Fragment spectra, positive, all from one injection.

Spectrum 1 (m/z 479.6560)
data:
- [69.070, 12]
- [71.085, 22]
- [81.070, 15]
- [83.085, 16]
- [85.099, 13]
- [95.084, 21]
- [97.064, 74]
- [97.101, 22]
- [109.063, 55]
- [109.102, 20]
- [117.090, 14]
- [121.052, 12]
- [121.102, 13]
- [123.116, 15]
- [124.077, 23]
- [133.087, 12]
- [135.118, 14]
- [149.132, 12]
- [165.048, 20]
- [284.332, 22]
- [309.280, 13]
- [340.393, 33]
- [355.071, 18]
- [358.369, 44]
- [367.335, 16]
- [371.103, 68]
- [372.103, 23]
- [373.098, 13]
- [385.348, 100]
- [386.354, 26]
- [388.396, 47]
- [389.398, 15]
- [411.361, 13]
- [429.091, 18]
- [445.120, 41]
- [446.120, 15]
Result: Reads as siloxane background ion. A better scan would help confirm this. Observed at 13.4 min.

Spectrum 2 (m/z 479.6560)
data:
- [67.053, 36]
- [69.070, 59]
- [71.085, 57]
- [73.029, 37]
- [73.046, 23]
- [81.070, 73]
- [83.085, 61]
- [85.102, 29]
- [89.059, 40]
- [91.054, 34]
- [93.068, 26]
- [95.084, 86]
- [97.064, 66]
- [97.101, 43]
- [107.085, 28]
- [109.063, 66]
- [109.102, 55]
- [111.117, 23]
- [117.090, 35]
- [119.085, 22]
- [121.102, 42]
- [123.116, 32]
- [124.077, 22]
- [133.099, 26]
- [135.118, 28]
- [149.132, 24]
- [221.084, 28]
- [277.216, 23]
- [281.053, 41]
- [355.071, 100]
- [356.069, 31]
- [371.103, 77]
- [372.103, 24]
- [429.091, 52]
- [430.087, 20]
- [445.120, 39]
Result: Small ions: 121.102 C9H13+, 119.085 C9H11+, 111.117 C8H15+, 107.085 C8H11+, 97.101 C7H13+, 91.054 C7H7+, 73.029 C3H5O2+, 69.070 C5H9+. Commonly read as 91.054 (benzyl or tropylium), though other structures fit. Formula: undetermined. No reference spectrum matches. Observed at 13.4 min.

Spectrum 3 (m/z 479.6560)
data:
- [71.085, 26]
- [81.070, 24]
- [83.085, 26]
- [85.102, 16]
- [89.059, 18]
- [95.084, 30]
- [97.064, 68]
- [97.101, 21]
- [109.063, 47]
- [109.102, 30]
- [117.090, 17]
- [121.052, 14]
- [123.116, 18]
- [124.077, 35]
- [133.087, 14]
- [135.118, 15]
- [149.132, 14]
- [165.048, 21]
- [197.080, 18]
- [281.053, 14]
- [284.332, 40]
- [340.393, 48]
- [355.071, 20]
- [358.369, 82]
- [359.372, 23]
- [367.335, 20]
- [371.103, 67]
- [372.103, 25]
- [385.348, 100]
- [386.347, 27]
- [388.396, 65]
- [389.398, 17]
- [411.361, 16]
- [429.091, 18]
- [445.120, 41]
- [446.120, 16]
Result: Small ions: 97.101 C7H13+. Formula: undetermined. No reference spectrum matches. Observed at 13.5 min.

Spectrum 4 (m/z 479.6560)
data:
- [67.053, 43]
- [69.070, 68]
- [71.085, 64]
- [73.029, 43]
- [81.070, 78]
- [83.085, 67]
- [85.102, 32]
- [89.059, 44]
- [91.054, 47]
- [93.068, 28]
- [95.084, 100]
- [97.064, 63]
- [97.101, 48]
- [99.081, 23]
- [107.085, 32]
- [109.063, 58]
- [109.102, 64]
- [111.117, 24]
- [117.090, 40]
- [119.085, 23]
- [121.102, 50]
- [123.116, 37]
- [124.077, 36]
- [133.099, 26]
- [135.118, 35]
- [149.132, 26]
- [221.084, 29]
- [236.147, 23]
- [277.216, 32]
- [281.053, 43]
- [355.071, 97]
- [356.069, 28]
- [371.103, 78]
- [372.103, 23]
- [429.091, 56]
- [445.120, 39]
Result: Small ions: 121.102 C9H13+, 119.085 C9H11+, 111.117 C8H15+, 107.085 C8H11+, 99.081 C6H11O+, 97.101 C7H13+, 91.054 C7H7+, 73.029 C3H5O2+, 69.070 C5H9+. Commonly read as 91.054 (benzyl or tropylium), though other structures fit. Formula: undetermined. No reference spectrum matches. Observed at 13.5 min.

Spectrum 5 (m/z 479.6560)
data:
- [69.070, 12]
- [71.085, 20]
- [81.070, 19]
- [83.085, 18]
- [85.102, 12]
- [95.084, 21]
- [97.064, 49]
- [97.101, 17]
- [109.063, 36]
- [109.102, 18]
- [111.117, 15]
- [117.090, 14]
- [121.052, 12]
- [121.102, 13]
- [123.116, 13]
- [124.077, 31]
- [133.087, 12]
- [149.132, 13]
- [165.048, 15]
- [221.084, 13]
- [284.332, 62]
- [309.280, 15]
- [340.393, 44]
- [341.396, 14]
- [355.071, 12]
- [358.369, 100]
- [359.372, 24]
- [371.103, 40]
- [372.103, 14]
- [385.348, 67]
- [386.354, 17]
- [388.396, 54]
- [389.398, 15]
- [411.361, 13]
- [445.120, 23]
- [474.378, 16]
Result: Reads as siloxane background ion. A better scan would help confirm this. Observed at 13.5 min.

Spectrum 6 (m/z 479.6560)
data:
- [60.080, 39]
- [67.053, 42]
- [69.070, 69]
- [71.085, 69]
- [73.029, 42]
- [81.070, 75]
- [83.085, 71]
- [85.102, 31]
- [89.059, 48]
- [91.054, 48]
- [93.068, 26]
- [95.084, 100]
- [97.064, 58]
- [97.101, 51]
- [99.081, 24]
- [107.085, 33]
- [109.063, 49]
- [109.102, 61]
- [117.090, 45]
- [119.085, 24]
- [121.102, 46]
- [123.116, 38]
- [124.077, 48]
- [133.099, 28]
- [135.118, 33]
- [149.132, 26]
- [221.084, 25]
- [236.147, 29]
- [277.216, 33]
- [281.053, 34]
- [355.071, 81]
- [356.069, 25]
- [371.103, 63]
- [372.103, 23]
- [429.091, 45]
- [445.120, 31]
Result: Small ions: 121.102 C9H13+, 119.085 C9H11+, 107.085 C8H11+, 99.081 C6H11O+, 97.101 C7H13+, 91.054 C7H7+, 73.029 C3H5O2+, 69.070 C5H9+. Commonly read as 91.054 (benzyl or tropylium), though other structures fit. Formula: undetermined. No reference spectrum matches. Observed at 13.5 min.

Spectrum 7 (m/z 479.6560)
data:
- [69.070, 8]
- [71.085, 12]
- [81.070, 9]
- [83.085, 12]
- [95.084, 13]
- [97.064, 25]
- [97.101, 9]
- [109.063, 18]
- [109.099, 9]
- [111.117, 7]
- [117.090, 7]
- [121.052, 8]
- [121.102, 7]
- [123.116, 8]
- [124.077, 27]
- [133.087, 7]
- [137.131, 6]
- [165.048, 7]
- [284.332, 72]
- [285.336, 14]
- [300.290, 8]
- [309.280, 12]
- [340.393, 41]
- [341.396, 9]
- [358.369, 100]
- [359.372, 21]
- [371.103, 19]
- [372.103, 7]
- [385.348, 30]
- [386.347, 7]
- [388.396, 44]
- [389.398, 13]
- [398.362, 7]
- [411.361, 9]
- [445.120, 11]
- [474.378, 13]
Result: Reads as siloxane background ion. A better scan would help confirm this. Observed at 13.5 min.

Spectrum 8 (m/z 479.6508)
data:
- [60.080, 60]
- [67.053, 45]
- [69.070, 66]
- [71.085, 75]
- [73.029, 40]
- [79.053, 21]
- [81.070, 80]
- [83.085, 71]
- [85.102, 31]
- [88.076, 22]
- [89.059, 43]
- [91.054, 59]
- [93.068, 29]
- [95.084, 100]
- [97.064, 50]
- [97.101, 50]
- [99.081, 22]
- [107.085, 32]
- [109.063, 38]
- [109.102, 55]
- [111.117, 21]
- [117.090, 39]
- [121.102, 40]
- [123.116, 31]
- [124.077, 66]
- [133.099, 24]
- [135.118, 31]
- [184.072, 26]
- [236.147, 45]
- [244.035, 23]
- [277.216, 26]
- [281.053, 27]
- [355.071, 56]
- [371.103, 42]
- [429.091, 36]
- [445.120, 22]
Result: Small ions: 121.102 C9H13+, 111.117 C8H15+, 107.085 C8H11+, 99.081 C6H11O+, 97.101 C7H13+, 91.054 C7H7+, 88.076 C4H10NO+, 73.029 C3H5O2+, 69.070 C5H9+. Commonly read as 91.054 (benzyl or tropylium), though other structures fit. Formula: undetermined. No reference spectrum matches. Observed at 13.5 min.

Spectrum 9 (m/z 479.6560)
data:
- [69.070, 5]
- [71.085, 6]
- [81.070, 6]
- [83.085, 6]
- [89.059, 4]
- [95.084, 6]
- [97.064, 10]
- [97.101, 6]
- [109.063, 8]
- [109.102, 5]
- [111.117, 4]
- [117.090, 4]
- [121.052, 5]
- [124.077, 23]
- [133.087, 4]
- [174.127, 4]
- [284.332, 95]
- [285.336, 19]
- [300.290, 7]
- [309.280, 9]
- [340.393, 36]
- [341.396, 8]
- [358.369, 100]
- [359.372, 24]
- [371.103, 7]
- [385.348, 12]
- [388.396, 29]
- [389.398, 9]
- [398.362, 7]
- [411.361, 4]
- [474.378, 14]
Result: Reads as siloxane background ion. A better scan would help confirm this. Observed at 13.5 min.

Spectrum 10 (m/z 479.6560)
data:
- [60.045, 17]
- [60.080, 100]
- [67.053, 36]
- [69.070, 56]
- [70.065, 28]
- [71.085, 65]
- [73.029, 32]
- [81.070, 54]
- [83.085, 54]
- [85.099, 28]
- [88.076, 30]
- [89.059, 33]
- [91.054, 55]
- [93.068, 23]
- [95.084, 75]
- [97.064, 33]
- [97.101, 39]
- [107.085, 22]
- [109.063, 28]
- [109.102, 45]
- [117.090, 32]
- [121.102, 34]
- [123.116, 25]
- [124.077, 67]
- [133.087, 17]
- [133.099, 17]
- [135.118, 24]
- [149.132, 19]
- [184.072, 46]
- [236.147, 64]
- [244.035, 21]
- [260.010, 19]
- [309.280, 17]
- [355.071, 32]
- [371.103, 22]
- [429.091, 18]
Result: Small ions: 121.102 C9H13+, 107.085 C8H11+, 97.101 C7H13+, 91.054 C7H7+, 88.076 C4H10NO+, 73.029 C3H5O2+, 70.065 C4H8N+, 69.070 C5H9+, 60.045 C2H6NO+. Commonly read as 91.054 (benzyl or tropylium), 70.065 (proline immonium), though other structures fit. Formula: undetermined. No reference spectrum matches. Observed at 13.5 min.

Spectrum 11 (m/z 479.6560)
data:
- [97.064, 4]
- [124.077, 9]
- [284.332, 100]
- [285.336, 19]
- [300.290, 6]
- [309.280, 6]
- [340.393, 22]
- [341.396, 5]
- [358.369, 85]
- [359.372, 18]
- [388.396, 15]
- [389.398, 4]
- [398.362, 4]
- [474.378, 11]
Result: Reads as siloxane background ion. A better scan would help confirm this. Observed at 13.5 min.

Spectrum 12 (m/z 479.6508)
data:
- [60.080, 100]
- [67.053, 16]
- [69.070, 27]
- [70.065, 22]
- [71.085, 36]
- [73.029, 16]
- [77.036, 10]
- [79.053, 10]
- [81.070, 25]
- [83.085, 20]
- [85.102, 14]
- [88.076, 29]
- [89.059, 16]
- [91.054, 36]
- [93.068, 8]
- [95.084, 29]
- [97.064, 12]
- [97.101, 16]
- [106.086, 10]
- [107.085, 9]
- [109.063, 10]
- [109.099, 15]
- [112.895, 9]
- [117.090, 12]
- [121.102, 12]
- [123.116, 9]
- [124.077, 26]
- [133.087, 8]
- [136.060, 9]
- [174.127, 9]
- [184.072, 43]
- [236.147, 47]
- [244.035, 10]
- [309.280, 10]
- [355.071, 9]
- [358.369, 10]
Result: Reads as siloxane background ion. A better scan would help confirm this. Observed at 13.5 min.

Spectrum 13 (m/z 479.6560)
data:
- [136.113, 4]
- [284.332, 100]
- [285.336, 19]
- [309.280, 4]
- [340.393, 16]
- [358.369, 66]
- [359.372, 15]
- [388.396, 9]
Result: Reads as siloxane background ion. A better scan would help confirm this. Observed at 13.5 min.

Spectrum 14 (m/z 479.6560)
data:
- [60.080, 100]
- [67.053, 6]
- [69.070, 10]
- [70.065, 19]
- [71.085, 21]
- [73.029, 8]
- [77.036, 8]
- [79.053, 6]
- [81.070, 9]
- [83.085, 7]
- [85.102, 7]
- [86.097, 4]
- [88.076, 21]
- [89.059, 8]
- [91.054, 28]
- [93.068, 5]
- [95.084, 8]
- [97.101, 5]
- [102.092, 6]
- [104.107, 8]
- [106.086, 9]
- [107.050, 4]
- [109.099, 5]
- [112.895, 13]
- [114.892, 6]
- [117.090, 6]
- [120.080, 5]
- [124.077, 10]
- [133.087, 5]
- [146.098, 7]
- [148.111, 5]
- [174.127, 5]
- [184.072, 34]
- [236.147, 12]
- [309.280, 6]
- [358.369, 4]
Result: Reads as siloxane background ion. A better scan would help confirm this. Observed at 13.5 min.

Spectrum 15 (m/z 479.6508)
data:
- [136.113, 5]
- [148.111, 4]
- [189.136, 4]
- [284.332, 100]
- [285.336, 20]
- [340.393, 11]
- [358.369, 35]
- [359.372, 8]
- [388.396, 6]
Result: Reads as siloxane background ion. A better scan would help confirm this. Observed at 13.5 min.

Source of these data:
Source given for the study: Water
Study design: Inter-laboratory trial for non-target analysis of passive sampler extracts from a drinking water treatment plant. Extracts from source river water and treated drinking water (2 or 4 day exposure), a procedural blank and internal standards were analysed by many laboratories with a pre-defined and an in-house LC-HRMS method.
Method: in-house method, reversed-phase LC-HRMS
Material: river water passive sampler extract
MassIVE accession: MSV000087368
